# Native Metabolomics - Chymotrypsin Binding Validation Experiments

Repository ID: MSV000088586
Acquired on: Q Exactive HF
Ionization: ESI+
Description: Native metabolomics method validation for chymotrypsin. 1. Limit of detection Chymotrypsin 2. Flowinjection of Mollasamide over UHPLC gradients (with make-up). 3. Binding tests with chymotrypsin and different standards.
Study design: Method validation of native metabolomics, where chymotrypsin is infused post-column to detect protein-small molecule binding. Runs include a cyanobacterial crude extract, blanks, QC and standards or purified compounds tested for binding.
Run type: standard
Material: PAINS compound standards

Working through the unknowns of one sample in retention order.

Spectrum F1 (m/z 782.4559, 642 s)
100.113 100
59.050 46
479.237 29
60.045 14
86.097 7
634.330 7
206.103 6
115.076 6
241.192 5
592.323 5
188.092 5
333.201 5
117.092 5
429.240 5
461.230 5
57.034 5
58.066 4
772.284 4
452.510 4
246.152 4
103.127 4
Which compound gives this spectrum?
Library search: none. No confident formula. Low-mass fragments fit 115.076 C6H11O2+, 100.113 C6H14N+, 86.097 C5H12N+.

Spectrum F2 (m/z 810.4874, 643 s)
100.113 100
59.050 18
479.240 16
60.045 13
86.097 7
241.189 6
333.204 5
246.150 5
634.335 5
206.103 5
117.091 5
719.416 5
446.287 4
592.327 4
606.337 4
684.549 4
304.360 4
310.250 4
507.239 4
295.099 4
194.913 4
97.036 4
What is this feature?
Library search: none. No confident formula. Low-mass fragments fit 100.113 C6H14N+, 86.097 C5H12N+, 60.045 C2H6NO+.

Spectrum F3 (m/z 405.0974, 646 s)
271.060 100 C15H11O5+
107.050 73 C7H7O+
405.098 16 precursor
243.067 3
215.071 2
153.019 2
303.342 1
149.024 1
What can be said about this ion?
Best ion formula, uncertain: C23H17O7+.
Structure candidates for C23H16O7 [M+H]+, most likely first: Cc1cccc(O)c1C(=O)Oc1ccc(-c2coc3cc(O)cc(O)c3c2=O)cc1 17%; other 83%
